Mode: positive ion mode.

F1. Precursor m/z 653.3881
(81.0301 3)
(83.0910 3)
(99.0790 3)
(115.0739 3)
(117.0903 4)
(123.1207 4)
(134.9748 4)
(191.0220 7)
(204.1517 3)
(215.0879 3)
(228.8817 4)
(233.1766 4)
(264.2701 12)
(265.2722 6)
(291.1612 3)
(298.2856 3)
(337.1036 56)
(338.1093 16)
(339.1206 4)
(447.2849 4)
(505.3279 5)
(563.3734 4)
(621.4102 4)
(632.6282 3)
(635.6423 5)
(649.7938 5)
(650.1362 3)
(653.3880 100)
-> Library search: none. No confident formula. Small ions: 117.0903 C6H13O2+. Retention 9.9 min.

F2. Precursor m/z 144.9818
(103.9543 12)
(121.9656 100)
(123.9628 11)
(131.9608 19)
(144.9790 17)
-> Reads as inorganic or metal-containing ion. Retention 9.9 min.

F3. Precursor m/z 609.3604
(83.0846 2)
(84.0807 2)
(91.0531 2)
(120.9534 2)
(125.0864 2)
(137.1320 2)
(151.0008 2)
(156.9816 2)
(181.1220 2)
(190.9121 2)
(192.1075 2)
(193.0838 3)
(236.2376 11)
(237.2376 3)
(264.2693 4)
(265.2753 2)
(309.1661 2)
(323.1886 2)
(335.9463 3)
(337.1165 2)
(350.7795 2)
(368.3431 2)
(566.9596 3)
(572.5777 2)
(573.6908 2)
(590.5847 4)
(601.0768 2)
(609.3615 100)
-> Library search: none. No confident formula. Small ions: 137.1320 C10H17+, 84.0807 C5H10N+. Often a marker: 84.0807 (lysine or pipecolate immonium); isomers are possible. Retention 9.9 min.

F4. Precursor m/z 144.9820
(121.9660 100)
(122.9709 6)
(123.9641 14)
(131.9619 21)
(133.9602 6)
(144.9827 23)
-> Reads as inorganic or metal-containing ion. Retention 10.0 min.

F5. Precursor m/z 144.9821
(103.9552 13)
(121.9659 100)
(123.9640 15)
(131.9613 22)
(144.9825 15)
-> Reads as inorganic or metal-containing ion. Retention 10.0 min.

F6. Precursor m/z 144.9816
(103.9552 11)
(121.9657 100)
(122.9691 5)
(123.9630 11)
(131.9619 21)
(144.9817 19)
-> Reads as inorganic or metal-containing ion. Retention 10.0 min.

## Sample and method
Source: Homo sapiens
Instrument: maXis
Sample metadata: treatment: antibiotic use within <6 months; clinical group: born by C-section; extract: 90% EtOH; material: stool
Dataset: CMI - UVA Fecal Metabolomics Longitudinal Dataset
